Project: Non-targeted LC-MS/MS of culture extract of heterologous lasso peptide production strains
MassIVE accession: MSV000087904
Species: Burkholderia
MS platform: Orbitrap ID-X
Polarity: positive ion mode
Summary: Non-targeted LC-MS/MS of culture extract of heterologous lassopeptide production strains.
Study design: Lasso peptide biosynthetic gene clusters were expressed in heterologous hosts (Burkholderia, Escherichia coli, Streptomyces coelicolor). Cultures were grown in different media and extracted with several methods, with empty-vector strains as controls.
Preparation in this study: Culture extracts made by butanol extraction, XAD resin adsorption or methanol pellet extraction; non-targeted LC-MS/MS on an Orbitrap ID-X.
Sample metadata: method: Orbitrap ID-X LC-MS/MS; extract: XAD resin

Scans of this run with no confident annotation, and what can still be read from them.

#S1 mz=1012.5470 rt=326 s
110.0711 <712> [C5H8N3+] 143.0822 <26> 169.1339 <106> [C9H17N2O+] 183.1487 <55> [C10H19N2O+] 211.1444 <52> [C11H19N2O2+] 213.1239 <25> 223.1557 <45> [C11H19N4O+] 251.1506 <58> [C12H19N4O2+] 306.1941 <67> 338.1370 <81> 409.2098 <33> 439.2873 <34> 546.2689 <445> 574.2642 <999> 659.3539 <174> 687.3486 <686> 897.4822 <217> [C43H65N10O11+ (loss of C5H9NO2)] 1012.5419 <861> [C48H74N11O13+ (precursor)]
ID: Ion C48H74N11O13+, likely [M+H]+ of C48H73N11O13; structure open. Confidence 0.74.

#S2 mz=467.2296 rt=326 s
86.0964 <35> 87.0441 <31> 130.0652 <165> [C9H8N+] 132.0809 <62> [C9H10N+] 144.0809 <106> [C10H10N+] 150.0551 <999> [C8H8NO2+] 152.0708 <165> [C8H10NO2+] 159.0919 <258> [C10H11N2+] 170.0604 <48> [C11H8NO+] 185.0712 <59> [C11H9N2O+] 249.1027 <33> 263.1184 <89> [C17H15N2O+] 281.1292 <370> [C17H17N2O2+ (loss of C8H14N2O3)] 301.1552 <525> [C17H21N2O3+ (loss of C8H10N2O2)] 318.1247 <33> 318.1816 <431> [C17H24N3O3+ (loss of C8H7NO2)] 319.1084 <33> 336.1345 <82> [C19H18N3O3+ (loss of C6H13NO2)]
ID: Best ion formula, uncertain: C25H31N4O5+. Confidence 0.62.

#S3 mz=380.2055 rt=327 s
70.0651 <458> [C4H8N+] 71.0491 <364> [C4H7O+] 72.0807 <693> [C4H10N+] 91.0541 <106> [C7H7+] 98.0600 <998> [C5H8NO+] 99.0441 <120> [C5H7O2+] 110.0712 <619> 122.0713 <404> 123.0791 <908> 124.0869 <999> 139.0986 <109> 167.0931 <132> 208.1339 <243> [C12H18NO2+ (loss of C6H13NaO4)] 226.1450 <125> 248.1269 <644> 308.1486 <360> 320.1850 <230> [C18H26NO4+ (loss of H5NaO2)] 380.2061 <296> [C18H31NNaO6+ (precursor)]
ID: Ion C18H31NNaO6+, likely [M+Na]+ of C18H31NO6; structure open. Another ion of the same compound would help confirm this. Confidence 0.73.

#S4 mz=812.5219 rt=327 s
87.0439 <241> [C4H7O2+] 89.0595 <999> [C4H9O2+] 101.0595 <32> 117.0909 <29> 129.0908 <26> 131.0703 <72> [C6H11O3+] 133.0859 <875> 147.1017 <46> [C7H15O3+] 175.0969 <59> [C8H15O4+] 177.1124 <190> [C8H17O4+] 221.1392 <50> [C10H21O5+] 283.1761 <39> 487.2833 <32> 692.3406 <26> 735.3492 <98> 752.3727 <64> 795.5032 <25> 812.5241 <44> [C36H78NO18+ (precursor)]
ID: Ion C36H78NO18+, likely [M+NH4]+ of C36H74O18; structure open. Class: Organooxygen compounds. This scan alone may not settle the call. Confidence 0.82.
Chance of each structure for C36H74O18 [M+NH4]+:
CCC(COCCOCCOCCOCCOCCO)(COCCOCCOCCOCCOCCO)COCCOCCOCCOCCOCCO: 0.29
CCC(COCCOCCOCCOCCO)(COCCOCCOCCOCCO)COCCOCCOCCOCCOCCOCCOCCO (in silico): 0.04
CCC(CO)(COCCOCCOCCOCCOCCOCCOCCO)COCCOCCOCCOCCOCCOCCOCCOCCO (in silico): 0.03
none of these: 0.64

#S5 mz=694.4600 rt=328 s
87.0439 <231> [C4H7O2+] 89.0595 <999> [C4H9O2+] 101.0596 <59> [C5H9O2+] 103.0752 <63> [C5H11O2+] 129.0910 <27> 131.0703 <49> [C6H11O3+] 133.0859 <570> 147.1017 <94> [C7H15O3+] 175.0969 <37> 177.1125 <113> [C8H17O4+] 191.1282 <31> 221.1390 <31>
ID: Ion C31H68NO15+, likely [M+NH4]+ of C31H64O15; structure open. Class: Organooxygen compounds. Confidence 0.85.

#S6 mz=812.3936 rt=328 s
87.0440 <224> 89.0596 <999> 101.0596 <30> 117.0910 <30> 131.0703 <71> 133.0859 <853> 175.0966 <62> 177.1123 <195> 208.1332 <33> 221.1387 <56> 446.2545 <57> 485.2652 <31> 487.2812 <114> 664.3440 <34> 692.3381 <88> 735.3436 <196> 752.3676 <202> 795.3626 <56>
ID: Low-mass fragments fit 131.0703 C6H11O3+, 89.0596 C4H9O2+, 87.0440 C4H7O2+. Often a marker: 89.0596 (polyethylene glycol unit); isomers are possible.

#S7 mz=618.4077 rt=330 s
83.0490 <879> [C5H7O+] 86.0963 <54> [C5H12N+] 87.0439 <217> [C4H7O2+] 89.0596 <999> [C4H9O2+] 98.0599 <72> [C5H8NO+] 101.0596 <572> [C5H9O2+] 103.0388 <93> [C4H7O3+] 103.0754 <66> [C5H11O2+] 127.0754 <48> [C7H11O2+] 133.0859 <551> 147.1016 <95> [C7H15O3+] 151.0968 <104> [C6H15O4+] 177.1127 <110> [C8H17O4+] 191.1280 <54> [C9H19O4+] 195.1231 <152> [C8H19O5+] 239.1502 <54> 253.1659 <64> 297.1938 <48>
ID: Best ion formula, uncertain: C28H60NO13+. Confidence 0.57.

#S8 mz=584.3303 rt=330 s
84.0444 <147> [C4H6NO+] 86.0964 <999> [C5H12N+] 102.0549 <278> [C4H8NO2+] 118.0862 <43> [C5H12NO2+] 129.0658 <34> 130.0499 <21> 197.1286 <430> [C10H17N2O2+] 215.1394 <43> [C10H19N2O3+] 225.1236 <163> [C11H17N2O3+] 231.1707 <158> [C11H23N2O3+] 243.1338 <30> 326.1709 <56> [C15H24N3O5+] 354.1656 <260> [C16H24N3O6+] 421.2450 <22> 439.2543 <86> [C21H35N4O6+ (loss of C6H11NO3)] 467.2487 <72> [C22H35N4O7+ (loss of C5H11NO2)]
ID: Ion C27H46N5O9+, likely [M+H]+ of C27H45N5O9; structure open. Confidence 0.85.
Chance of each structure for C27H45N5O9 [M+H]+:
CCC(C)C(NC(=O)C1CCC(=O)N1)C(=O)NC(CCC(=O)O)C(=O)NC(C(=O)NC(C(=O)O)C(C)C)C(C)CC (in silico): 0.15
none of these: 0.85

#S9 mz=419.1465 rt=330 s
84.0808 <999> [C5H10N+] 129.1023 <103> [C6H13N2O+] 130.0863 <110> [C6H12NO2+] 137.0235 <411> [C7H5O3+] 147.1129 <181> [C6H15N2O2+] 220.0973 <158> [C12H14NO3+ (loss of C8H9NO5)] 283.1295 <380> [C13H19N2O5+ (loss of C7H4O3)]
ID: Tentatively Azotochelin, O=C(NCCCCC(NC(=O)c1cccc(O)c1O)C(=O)O)c1cccc(O)c1O (C20H22N2O8, [M+H]+). Confidence 0.68.
Chance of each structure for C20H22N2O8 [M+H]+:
Azotochelin, O=C(NCCCCC(NC(=O)c1cccc(O)c1O)C(=O)O)c1cccc(O)c1O: 0.68
none of these: 0.32

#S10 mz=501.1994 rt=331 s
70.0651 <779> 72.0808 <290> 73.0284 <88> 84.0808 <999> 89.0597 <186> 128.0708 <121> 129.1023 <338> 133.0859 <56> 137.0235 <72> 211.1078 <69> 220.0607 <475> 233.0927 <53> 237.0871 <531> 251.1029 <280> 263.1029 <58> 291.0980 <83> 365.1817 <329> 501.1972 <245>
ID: Low-mass fragments fit 129.1023 C6H13N2O+, 128.0708 C6H10NO2+, 89.0597 C4H9O2+, 84.0808 C5H10N+, 73.0284 C3H5O2+, 72.0808 C4H10N+, 70.0651 C4H8N+. Often a marker: 89.0597 (polyethylene glycol unit), 84.0808 (lysine or pipecolate immonium), 70.0651 (proline immonium); isomers are possible. Ranked ion formulas (unconfirmed): C24H29N4O8+ (100% of fragment height).

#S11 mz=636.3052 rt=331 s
84.0807 <799> [C5H10N+] 86.0963 <192> [C5H12N+] 87.0439 <459> [C4H7O2+] 89.0596 <514> 89.1073 <160> [C4H13N2+] 101.0596 <194> [C5H9O2+] 116.0704 <155> [C5H10NO2+] 120.0807 <530> [C8H10N+] 133.0858 <327> 169.1335 <999> [C9H17N2O+] 170.1367 <340> 197.1285 <213> [C10H17N2O2+] 217.2024 <340> [C10H25N4O+] 220.0970 <245> [C12H14NO3+] 256.0967 <175> [C15H14NO3+] 353.2179 <890> 422.2483 <114> [C30H32NO+] 636.3000 <183> [C33H42N5O8+ (precursor)]
ID: Best ion formula, uncertain: C33H42N5O8+. This scan alone may not settle the call. Confidence 0.77.

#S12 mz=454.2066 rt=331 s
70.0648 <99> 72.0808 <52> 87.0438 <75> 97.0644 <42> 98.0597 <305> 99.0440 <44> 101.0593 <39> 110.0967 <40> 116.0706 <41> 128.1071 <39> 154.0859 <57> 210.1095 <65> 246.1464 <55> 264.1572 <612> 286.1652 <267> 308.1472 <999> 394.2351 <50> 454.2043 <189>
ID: Neutral losses: C6H10O4 to 308.1472. Low-mass fragments fit 154.0859 C8H12NO2+, 98.0597 C5H8NO+, 87.0438 C4H7O2+, 72.0808 C4H10N+, 70.0648 C4H8N+. Ranked ion formulas (unconfirmed): C22H32NO9+ (88% of fragment height).

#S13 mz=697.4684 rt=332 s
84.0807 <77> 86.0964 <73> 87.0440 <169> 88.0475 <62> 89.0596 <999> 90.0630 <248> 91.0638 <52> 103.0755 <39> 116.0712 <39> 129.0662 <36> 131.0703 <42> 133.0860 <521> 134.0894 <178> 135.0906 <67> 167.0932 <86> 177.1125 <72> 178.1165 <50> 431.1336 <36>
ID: Low-mass fragments fit 167.0932 C7H11N4O+, 89.0596 C4H9O2+, 87.0440 C4H7O2+, 86.0964 C5H12N+, 84.0807 C5H10N+. Often a marker: 89.0596 (polyethylene glycol unit); isomers are possible.

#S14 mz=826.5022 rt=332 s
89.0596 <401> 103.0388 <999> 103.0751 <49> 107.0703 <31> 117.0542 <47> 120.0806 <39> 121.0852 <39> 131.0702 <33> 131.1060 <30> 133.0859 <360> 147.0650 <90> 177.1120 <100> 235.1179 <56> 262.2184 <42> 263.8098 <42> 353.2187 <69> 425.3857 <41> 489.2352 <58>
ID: Low-mass fragments fit 103.0388 C4H7O3+, 89.0596 C4H9O2+. Often a marker: 89.0596 (polyethylene glycol unit); isomers are possible.

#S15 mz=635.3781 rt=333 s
84.0806 <58> [C5H10N+] 86.0962 <209> [C5H12N+] 87.0438 <289> [C4H7O2+] 89.0595 <715> 101.0596 <112> [C5H9O2+] 116.0705 <124> [C5H10NO2+] 120.0806 <61> [C8H10N+] 133.0859 <427> 169.1338 <999> [C9H17N2O+] 170.1371 <402> 177.1125 <80> 197.1288 <180> [C10H17N2O2+] 198.1320 <90> 312.1931 <64> 313.1961 <77> 422.2509 <94> [C18H36N3O8+] 493.3236 <112> [C22H45N4O8+ (loss of C9H6N2)] 521.3176 <75>
ID: Ion C31H51N6O8+, likely [M+H]+ of C31H50N6O8; structure open. This scan alone may not settle the call. Confidence 0.84.

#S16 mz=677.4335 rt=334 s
84.0809 <24> 86.0965 <20> 87.0441 <204> [C4H7O2+] 89.0598 <999> [C4H9O2+] 101.0599 <53> [C5H9O2+] 103.0754 <37> 131.0706 <40> [C6H11O3+] 133.0862 <553> 147.1019 <33> 175.0977 <20> 177.1129 <87> [C8H17O4+]
ID: Best ion formula, uncertain: C31H65O15+. Class: Organooxygen compounds. Confidence 0.69.

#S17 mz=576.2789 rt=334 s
73.0283 <30> 87.0440 <170> [C4H7O2+] 89.0596 <999> [C4H9O2+] 101.0597 <121> [C5H9O2+] 103.0753 <156> [C5H11O2+] 131.0703 <36> 133.0860 <534> 147.1017 <209> [C7H15O3+] 177.1125 <89> [C8H17O4+] 191.1281 <63> [C9H19O4+] 205.1439 <21> 235.1546 <38> 446.2155 <114> [C22H33NNaO7+ (loss of C6H10O3)] 454.2570 <34> 472.2675 <34> 516.2567 <108> [C26H39NNaO8+ (loss of C2H4O2)] 559.3691 <22> 576.2787 <280> [C28H43NNaO10+ (precursor)]
ID: Ion C28H43NNaO10+, likely [M+Na]+ of C28H43NO10; structure open. This scan alone may not settle the call. Confidence 0.85.

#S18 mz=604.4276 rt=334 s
84.0809 <34> 87.0440 <158> [C4H7O2+] 89.0596 <999> [C4H9O2+] 98.0601 <40> 101.0597 <134> [C5H9O2+] 103.0754 <184> [C5H11O2+] 131.0703 <33> 133.0860 <502> 147.1018 <248> [C7H15O3+] 177.1125 <96> [C8H17O4+] 191.1286 <79> [C9H19O4+] 205.1438 <33> 235.1551 <49> [C11H23O5+] 302.2137 <95> 318.2080 <35> 428.2465 <35> 446.2556 <36> 604.4294 <60> [C28H62NO12+ (precursor)]
ID: Ion C28H62NO12+, likely [M+NH4]+ of C28H58O12; structure open. Class: Organooxygen compounds. Confidence 0.85.

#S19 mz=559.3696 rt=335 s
72.0807 <26> 73.0283 <30> 87.0440 <161> [C4H7O2+] 89.0596 <999> [C4H9O2+] 101.0597 <125> [C5H9O2+] 103.0753 <123> [C5H11O2+] 131.0703 <22> 133.0860 <400> 147.1018 <161> [C7H15O3+] 177.1125 <42> [C8H17O4+] 191.1284 <43> [C9H19O4+]
ID: Best ion formula, uncertain: C26H55O12+. Class: Organooxygen compounds. Confidence 0.85.

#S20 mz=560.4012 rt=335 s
84.0812 <74> 86.0969 <111> 87.0445 <139> [C4H7O2+] 89.0602 <999> [C4H9O2+] 90.0636 <72> 101.0603 <82> [C5H9O2+] 103.0760 <120> [C5H11O2+] 115.0873 <24> 129.0916 <23> 131.0710 <25> 133.0869 <493> 134.0903 <43> 147.1027 <127> 148.1059 <20> 177.1140 <71> 191.1293 <52> 226.1206 <30> 303.1353 <28>
ID: Ion C26H58NO11+, likely [M+NH4]+ of C26H54O11; structure open. Confidence 0.71.

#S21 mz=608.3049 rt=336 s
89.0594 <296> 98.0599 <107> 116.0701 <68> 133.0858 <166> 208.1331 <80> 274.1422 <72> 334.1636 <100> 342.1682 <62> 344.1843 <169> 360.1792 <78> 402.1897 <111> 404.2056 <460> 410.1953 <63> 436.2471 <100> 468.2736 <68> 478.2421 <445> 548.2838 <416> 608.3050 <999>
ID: Neutral losses: C2H4O2 to 548.2838. Low-mass fragments fit 98.0599 C5H8NO+, 89.0594 C4H9O2+. Often a marker: 89.0594 (polyethylene glycol unit); isomers are possible.

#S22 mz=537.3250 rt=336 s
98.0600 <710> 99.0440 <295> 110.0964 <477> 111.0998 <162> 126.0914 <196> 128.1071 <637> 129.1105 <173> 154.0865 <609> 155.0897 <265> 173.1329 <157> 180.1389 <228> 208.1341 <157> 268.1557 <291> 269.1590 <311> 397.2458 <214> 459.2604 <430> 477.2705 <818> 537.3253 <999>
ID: Best ion formula, uncertain: C24H50NaO11+. Another ion of the same compound would help confirm this.

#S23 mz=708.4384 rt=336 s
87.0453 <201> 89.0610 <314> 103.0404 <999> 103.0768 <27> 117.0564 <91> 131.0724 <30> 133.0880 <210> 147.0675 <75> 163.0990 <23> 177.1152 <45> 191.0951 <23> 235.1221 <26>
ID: The ion is C31H66NO16+.

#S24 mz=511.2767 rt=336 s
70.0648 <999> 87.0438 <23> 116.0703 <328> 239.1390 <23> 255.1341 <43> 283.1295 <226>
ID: Low-mass fragments fit 116.0703 C5H10NO2+, 70.0648 C4H8N+. Often a marker: 70.0648 (proline immonium); isomers are possible. Ranked ion formulas (unconfirmed): C24H39N4O8+ (100% of fragment height).

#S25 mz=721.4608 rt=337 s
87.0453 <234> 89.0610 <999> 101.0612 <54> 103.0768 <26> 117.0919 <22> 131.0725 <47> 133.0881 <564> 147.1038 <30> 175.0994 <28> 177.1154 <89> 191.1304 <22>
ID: Best ion formula, uncertain: C33H69O16+. Another ion of the same compound would help confirm this.
